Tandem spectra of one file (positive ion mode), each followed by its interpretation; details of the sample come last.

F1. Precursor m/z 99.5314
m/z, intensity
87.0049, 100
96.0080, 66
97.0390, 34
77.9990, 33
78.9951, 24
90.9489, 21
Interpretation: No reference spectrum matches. Formula: undetermined. RT 1.6 min.

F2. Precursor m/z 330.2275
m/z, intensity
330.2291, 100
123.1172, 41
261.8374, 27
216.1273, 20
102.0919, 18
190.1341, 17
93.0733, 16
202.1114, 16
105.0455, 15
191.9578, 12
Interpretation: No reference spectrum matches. Formula: undetermined. RT 2.1 min.

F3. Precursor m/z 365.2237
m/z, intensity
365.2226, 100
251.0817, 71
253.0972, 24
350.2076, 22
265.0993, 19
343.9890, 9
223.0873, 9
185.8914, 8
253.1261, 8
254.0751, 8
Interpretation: Tentative composition C23H29N2O2+. RT 8.1 min.
Assigned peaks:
  223.0873 C14H11N2O+
  251.0817 C15H11N2O2+
  253.0972 C15H13N2O2+
  365.2226 precursor
Ranked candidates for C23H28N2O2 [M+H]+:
  1-(butylamino)-4-(3-methylbutylamino)anthracene-9,10-dione, CCCCNc1ccc(NCCC(C)C)c2c1C(=O)c1ccccc1C2=O (10%)
  1-(butylamino)-4-(pentan-2-ylamino)anthracene-9,10-dione, CCCCNc1ccc(NC(C)CCC)c2c1C(=O)c1ccccc1C2=O (5%)
  CCCCNc1ccc(N(C)CCCC)c2c1C(=O)c1ccccc1C2=O (in silico) (5%)
  CCCCCNc1ccc(NCCCC)c2c1C(=O)c1ccccc1C2=O (in silico) (3%)
  none of these (77%)

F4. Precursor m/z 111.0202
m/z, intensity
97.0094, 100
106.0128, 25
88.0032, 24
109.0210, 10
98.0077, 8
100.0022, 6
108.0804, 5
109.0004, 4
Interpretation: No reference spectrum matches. Formula: undetermined. RT 10.8 min.

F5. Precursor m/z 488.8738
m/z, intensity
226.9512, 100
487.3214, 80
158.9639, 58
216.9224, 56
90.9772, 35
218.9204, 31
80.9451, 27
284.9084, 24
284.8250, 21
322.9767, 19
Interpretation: Likely inorganic or metal-containing ion. This scan alone may not settle the call. RT 14.1 min.

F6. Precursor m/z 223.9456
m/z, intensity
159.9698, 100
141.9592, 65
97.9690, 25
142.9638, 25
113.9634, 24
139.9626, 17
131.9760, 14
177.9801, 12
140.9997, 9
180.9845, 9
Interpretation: Likely inorganic or metal-containing ion. This scan alone may not settle the call. RT 15.0 min.

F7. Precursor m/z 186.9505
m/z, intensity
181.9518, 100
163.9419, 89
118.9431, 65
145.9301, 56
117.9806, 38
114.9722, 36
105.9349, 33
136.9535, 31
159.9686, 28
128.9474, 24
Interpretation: Likely inorganic or metal-containing ion. This scan alone may not settle the call. RT 15.0 min.

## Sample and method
MS platform: maXis
Run details: run type: pooled QC
Title: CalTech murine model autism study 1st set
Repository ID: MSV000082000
